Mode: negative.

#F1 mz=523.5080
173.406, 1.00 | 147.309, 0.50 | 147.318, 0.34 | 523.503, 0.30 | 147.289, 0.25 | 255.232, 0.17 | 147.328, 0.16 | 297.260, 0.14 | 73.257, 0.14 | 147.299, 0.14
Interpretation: The ion is C34H67O3-. This scan alone may not settle the call. Much of the strong signal is not assigned to this ion. It comes off at 503 s. CE 35.

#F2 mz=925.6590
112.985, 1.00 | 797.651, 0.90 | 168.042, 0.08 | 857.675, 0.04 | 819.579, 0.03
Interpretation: Tentative composition C49H95N2NaO10P-. Another ion of the same compound would help confirm this. It comes off at 540 s. CE 35.
Peak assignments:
  112.985: C2H2NaO4-

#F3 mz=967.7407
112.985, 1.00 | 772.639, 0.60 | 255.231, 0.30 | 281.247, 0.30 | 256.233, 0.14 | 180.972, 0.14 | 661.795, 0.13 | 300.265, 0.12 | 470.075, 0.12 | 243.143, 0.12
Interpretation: Tentative composition C63H99O7-. Another ion of the same compound would help confirm this. Much of the strong signal is not assigned to this ion. It comes off at 543 s. CE 35.

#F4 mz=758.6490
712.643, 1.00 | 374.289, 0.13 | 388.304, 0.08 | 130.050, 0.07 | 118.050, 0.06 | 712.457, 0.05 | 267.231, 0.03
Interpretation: Tentative composition C44H88NO8-. It comes off at 585 s. CE 35.
Peak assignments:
  712.643: C43H86NO6-
  388.304: C21H42NO5-
  374.289: C20H40NO5-
  130.050: C5H8NO3-
  118.050: C4H8NO3-

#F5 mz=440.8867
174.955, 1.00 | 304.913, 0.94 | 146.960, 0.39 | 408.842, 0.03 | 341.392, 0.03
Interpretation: Candidate ion formulas, none certain: C12H8BrCl2N2O7- (score 0.10, explains 94%). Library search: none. It comes off at 588 s. CE 35.

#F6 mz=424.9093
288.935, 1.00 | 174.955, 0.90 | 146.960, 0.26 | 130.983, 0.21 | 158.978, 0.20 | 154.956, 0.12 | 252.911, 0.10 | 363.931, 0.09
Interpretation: Likely inorganic or metal-containing ion. It comes off at 621 s. CE 35.

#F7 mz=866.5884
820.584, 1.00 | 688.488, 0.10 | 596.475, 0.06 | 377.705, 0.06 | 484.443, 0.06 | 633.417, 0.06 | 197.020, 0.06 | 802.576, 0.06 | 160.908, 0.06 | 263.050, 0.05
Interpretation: Tentative composition C48H85NO10P-. This scan alone may not settle the call. It comes off at 679 s. CE 35.
Peak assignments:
  820.584: C47H83NO8P-
  802.576: C47H81NO7P-
  688.488: C37H71NO8P-
  633.417: C33H62O9P-
  197.020: C5H10O6P-

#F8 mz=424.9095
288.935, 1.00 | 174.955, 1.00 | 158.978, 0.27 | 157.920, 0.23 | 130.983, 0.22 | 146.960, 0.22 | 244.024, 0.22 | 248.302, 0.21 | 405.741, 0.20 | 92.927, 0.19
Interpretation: Likely inorganic or metal-containing ion. It comes off at 882 s. CE 35.

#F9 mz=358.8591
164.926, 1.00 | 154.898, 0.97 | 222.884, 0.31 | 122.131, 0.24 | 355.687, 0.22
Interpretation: Likely inorganic or metal-containing ion. It comes off at 900 s. CE 35.

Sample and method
MS platform: Obitrap ID-X Tribrid
Run type: pooled QC
Method: HILIC, negative ESI, metabolomics
Run details: material: Bone
Dataset: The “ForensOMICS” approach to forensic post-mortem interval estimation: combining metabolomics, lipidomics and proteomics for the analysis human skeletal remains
